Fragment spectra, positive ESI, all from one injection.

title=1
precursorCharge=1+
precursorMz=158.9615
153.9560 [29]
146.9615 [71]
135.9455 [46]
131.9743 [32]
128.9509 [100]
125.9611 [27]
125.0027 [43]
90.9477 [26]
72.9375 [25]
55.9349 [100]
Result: Likely inorganic or metal-containing ion. RT 6.5 min.

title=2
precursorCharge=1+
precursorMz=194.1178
194.1177 [100] C11H16NO2+ precursor
188.9247 [17]
170.9141 [7]
148.9776 [1]
136.0479 [2]
135.0442 [64] C8H7O2+ (loss of C3H9N)
113.9638 [1]
107.0490 [2]
84.9598 [1]
58.0656 [17] C3H8N+
Result: Tentatively (4-carboxyphenyl)methyl-trimethylazanium, C[N+](C)(C)Cc1ccc(C(=O)O)cc1 or a related isomer (C11H16NO2, [M]+). Class: Benzene and substituted derivatives. RT 6.6 min.
Candidates for C11H16NO2 [M]+, with the chance of each: (4-carboxyphenyl)methyl-trimethylazanium, C[N+](C)(C)Cc1ccc(C(=O)O)cc1 39%; (3-carboxyphenyl)methyl-trimethylazanium, C[N+](C)(C)Cc1cccc(C(=O)O)c1 3%; other 58%

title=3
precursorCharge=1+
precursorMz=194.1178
194.1177 [100] C11H16NO2+ precursor
188.9248 [17]
170.9140 [5]
160.0194 [1]
136.0479 [1]
135.0442 [69] C8H7O2+ (loss of C3H9N)
107.0491 [4] C7H7O+ (loss of C4H9NO)
93.9383 [1]
84.9598 [2]
58.0656 [23] C3H8N+
Result: Tentatively (4-carboxyphenyl)methyl-trimethylazanium, C[N+](C)(C)Cc1ccc(C(=O)O)cc1 or a related isomer (C11H16NO2, [M]+). Class: Benzene and substituted derivatives. RT 7.1 min.
Candidates for C11H16NO2 [M]+, with the chance of each: (4-carboxyphenyl)methyl-trimethylazanium, C[N+](C)(C)Cc1ccc(C(=O)O)cc1 39%; (3-carboxyphenyl)methyl-trimethylazanium, C[N+](C)(C)Cc1cccc(C(=O)O)c1 3%; other 58%

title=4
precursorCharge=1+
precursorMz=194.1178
194.1177 [100] C11H16NO2+ precursor
188.9249 [18]
170.9142 [6]
148.1122 [1]
135.0442 [63] C8H7O2+ (loss of C3H9N)
107.0493 [4] C7H7O+ (loss of C4H9NO)
58.0657 [19] C3H8N+
Result: Tentatively (4-carboxyphenyl)methyl-trimethylazanium, C[N+](C)(C)Cc1ccc(C(=O)O)cc1 or a related isomer (C11H16NO2, [M]+). Class: Benzene and substituted derivatives. RT 7.6 min.
Candidates for C11H16NO2 [M]+, with the chance of each: (4-carboxyphenyl)methyl-trimethylazanium, C[N+](C)(C)Cc1ccc(C(=O)O)cc1 39%; (3-carboxyphenyl)methyl-trimethylazanium, C[N+](C)(C)Cc1cccc(C(=O)O)c1 3%; other 58%

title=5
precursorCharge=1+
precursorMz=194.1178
194.1176 [100] C11H16NO2+ precursor
188.9248 [17]
170.9143 [4]
148.1111 [1]
136.0477 [2]
135.0441 [67] C8H7O2+ (loss of C3H9N)
112.9798 [1]
107.0492 [4] C7H7O+ (loss of C4H9NO)
59.0735 [1]
58.0656 [19] C3H8N+
Result: Tentatively (4-carboxyphenyl)methyl-trimethylazanium, C[N+](C)(C)Cc1ccc(C(=O)O)cc1 or a related isomer (C11H16NO2, [M]+). Class: Benzene and substituted derivatives. RT 8.1 min.
Candidates for C11H16NO2 [M]+, with the chance of each: (4-carboxyphenyl)methyl-trimethylazanium, C[N+](C)(C)Cc1ccc(C(=O)O)cc1 39%; (3-carboxyphenyl)methyl-trimethylazanium, C[N+](C)(C)Cc1cccc(C(=O)O)c1 3%; other 58%

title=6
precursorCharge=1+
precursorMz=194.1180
194.1179 [100] C11H16NO2+ precursor
188.9248 [16]
170.9146 [3]
136.0477 [1]
135.0443 [67] C8H7O2+ (loss of C3H9N)
107.0493 [2]
84.9596 [1]
66.0635 [1]
58.0657 [18] C3H8N+
Result: Tentatively (4-carboxyphenyl)methyl-trimethylazanium, C[N+](C)(C)Cc1ccc(C(=O)O)cc1 or a related isomer (C11H16NO2, [M]+). Class: Benzene and substituted derivatives. RT 8.6 min.
Candidates for C11H16NO2 [M]+, with the chance of each: (4-carboxyphenyl)methyl-trimethylazanium, C[N+](C)(C)Cc1ccc(C(=O)O)cc1 39%; (3-carboxyphenyl)methyl-trimethylazanium, C[N+](C)(C)Cc1cccc(C(=O)O)c1 3%; other 58%

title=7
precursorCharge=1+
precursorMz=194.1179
194.1178 [100] C11H16NO2+ precursor
188.9249 [17]
170.9140 [5]
136.0473 [1]
135.0442 [69] C8H7O2+ (loss of C3H9N)
113.9643 [1]
107.0494 [2]
58.9609 [1]
58.0656 [24] C3H8N+
Result: Tentatively (4-carboxyphenyl)methyl-trimethylazanium, C[N+](C)(C)Cc1ccc(C(=O)O)cc1 or a related isomer (C11H16NO2, [M]+). Class: Benzene and substituted derivatives. RT 9.1 min.
Candidates for C11H16NO2 [M]+, with the chance of each: (4-carboxyphenyl)methyl-trimethylazanium, C[N+](C)(C)Cc1ccc(C(=O)O)cc1 39%; (3-carboxyphenyl)methyl-trimethylazanium, C[N+](C)(C)Cc1cccc(C(=O)O)c1 3%; other 58%

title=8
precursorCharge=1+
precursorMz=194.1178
194.1177 [100] C11H16NO2+ precursor
188.9254 [12]
170.9142 [5]
169.1700 [1]
136.0473 [3]
135.0442 [62] C8H7O2+ (loss of C3H9N)
113.9639 [1]
107.0493 [3] C7H7O+ (loss of C4H9NO)
59.0737 [1]
58.0656 [18] C3H8N+
Result: Tentatively (4-carboxyphenyl)methyl-trimethylazanium, C[N+](C)(C)Cc1ccc(C(=O)O)cc1 or a related isomer (C11H16NO2, [M]+). Class: Benzene and substituted derivatives. RT 9.6 min.
Candidates for C11H16NO2 [M]+, with the chance of each: (4-carboxyphenyl)methyl-trimethylazanium, C[N+](C)(C)Cc1ccc(C(=O)O)cc1 39%; (3-carboxyphenyl)methyl-trimethylazanium, C[N+](C)(C)Cc1cccc(C(=O)O)c1 3%; other 58%

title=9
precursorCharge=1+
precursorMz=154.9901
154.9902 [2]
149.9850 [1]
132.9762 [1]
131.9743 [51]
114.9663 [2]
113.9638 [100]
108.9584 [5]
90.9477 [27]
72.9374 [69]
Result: Likely inorganic or metal-containing ion. RT 10.2 min.

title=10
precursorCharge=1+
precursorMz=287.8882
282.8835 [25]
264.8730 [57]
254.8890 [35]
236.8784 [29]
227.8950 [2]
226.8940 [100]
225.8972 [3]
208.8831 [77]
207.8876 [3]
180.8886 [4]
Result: Likely inorganic or metal-containing ion. RT 10.2 min.

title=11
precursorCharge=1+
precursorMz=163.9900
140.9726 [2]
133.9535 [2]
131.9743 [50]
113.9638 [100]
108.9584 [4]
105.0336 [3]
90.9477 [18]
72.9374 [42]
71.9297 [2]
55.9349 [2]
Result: Likely inorganic or metal-containing ion. RT 10.2 min.

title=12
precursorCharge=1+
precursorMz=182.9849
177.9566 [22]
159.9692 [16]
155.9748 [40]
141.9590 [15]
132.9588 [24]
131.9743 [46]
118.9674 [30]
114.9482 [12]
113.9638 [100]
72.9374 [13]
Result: Likely inorganic or metal-containing ion. RT 10.2 min.

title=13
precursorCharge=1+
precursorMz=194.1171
194.1175 [100] C11H16NO2+ precursor
188.9250 [13]
170.9433 [5]
170.9140 [2]
148.9778 [1]
135.0441 [75] C8H7O2+ (loss of C3H9N)
129.9789 [2]
111.9682 [5]
107.0490 [2]
58.0656 [19] C3H8N+
Result: Tentatively (4-carboxyphenyl)methyl-trimethylazanium, C[N+](C)(C)Cc1ccc(C(=O)O)cc1 or a related isomer (C11H16NO2, [M]+). RT 10.2 min.
Candidates for C11H16NO2 [M]+, with the chance of each: (4-carboxyphenyl)methyl-trimethylazanium, C[N+](C)(C)Cc1ccc(C(=O)O)cc1 46%; (3-carboxyphenyl)methyl-trimethylazanium, C[N+](C)(C)Cc1cccc(C(=O)O)c1 6%; other 48%

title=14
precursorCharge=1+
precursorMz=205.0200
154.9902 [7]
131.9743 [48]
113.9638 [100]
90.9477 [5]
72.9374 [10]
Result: Likely inorganic or metal-containing ion. RT 10.3 min.

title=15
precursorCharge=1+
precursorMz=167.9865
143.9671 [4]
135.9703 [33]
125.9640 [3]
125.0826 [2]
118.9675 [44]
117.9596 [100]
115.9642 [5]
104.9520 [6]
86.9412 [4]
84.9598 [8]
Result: Likely inorganic or metal-containing ion. RT 10.4 min.

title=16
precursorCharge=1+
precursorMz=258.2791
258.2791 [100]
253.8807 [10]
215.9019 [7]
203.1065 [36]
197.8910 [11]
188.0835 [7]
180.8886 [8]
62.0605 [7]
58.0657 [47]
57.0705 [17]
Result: Composition C16H36NO+; not identified further. RT 10.5 min.

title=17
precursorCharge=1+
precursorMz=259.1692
259.1694 [100] C17H23O2+ precursor
254.8880 [13]
226.8936 [13]
215.9021 [6]
208.8839 [7]
203.1067 [46] C13H15O2+ (loss of C4H8)
197.8909 [7]
188.0834 [13] C12H12O2+•
58.0657 [6]
57.0703 [20] C4H9+
Result: Best ion formula, uncertain: C17H23O2+. This scan alone may not settle the call. RT 10.5 min.

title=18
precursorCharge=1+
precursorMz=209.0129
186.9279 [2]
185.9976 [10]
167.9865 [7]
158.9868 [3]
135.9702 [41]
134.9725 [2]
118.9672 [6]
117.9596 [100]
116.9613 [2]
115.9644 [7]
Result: Likely inorganic or metal-containing ion. RT 10.6 min.

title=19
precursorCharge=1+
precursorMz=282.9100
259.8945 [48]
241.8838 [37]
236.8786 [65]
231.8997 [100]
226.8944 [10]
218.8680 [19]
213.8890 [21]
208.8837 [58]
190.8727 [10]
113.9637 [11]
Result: Likely inorganic or metal-containing ion. RT 10.6 min.

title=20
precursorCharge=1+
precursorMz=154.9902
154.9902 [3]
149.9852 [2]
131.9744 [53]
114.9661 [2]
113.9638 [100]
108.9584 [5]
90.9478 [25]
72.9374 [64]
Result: Likely inorganic or metal-containing ion. RT 10.7 min.

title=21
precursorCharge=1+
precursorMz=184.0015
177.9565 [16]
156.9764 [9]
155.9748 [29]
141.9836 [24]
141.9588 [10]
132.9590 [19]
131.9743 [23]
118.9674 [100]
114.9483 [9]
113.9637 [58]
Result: Likely inorganic or metal-containing ion. RT 10.7 min.

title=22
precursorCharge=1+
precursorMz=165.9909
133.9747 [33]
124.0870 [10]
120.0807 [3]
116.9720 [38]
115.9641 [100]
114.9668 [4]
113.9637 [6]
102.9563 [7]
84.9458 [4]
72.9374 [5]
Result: Likely inorganic or metal-containing ion. RT 10.7 min.

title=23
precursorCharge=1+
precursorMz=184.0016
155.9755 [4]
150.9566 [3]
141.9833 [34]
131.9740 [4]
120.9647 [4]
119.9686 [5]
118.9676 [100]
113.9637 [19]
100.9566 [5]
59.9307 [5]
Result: Likely inorganic or metal-containing ion. RT 11.2 min.

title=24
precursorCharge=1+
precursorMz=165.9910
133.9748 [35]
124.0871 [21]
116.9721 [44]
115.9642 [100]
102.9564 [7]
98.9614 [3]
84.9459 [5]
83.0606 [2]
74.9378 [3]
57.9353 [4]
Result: Likely inorganic or metal-containing ion. RT 11.2 min.

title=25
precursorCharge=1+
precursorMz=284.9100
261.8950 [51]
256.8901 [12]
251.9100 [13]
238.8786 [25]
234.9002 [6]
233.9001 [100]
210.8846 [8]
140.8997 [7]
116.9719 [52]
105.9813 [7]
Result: Likely inorganic or metal-containing ion. RT 11.9 min.

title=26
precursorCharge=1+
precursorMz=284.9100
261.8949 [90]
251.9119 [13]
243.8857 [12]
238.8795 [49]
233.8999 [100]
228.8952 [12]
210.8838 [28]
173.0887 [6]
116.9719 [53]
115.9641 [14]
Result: Likely inorganic or metal-containing ion. RT 12.4 min.

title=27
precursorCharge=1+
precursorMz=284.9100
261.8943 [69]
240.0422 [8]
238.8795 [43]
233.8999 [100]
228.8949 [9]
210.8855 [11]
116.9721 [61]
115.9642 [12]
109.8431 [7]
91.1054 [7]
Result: Likely inorganic or metal-containing ion. RT 12.9 min.

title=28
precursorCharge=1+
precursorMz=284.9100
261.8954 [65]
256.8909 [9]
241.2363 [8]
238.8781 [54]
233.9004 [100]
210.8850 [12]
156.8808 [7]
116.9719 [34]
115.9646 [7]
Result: Likely inorganic or metal-containing ion. RT 13.5 min.

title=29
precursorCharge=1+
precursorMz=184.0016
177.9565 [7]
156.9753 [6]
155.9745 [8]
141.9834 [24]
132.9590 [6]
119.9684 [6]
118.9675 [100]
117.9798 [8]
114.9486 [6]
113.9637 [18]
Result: Likely inorganic or metal-containing ion. RT 13.7 min.

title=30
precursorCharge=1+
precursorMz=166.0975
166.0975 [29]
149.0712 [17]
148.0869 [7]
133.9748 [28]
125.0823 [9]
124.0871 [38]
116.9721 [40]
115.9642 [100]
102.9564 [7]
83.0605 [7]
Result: Best ion formula, uncertain: C8H12N3O+. This scan alone may not settle the call. Much of the strong signal is not assigned to this ion. RT 13.7 min.

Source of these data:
Mass spectrometer: Q Exactive
Run type: blank
Method: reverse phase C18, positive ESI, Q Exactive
Data set: ABX 3D Mouse Plates 1-16
MassIVE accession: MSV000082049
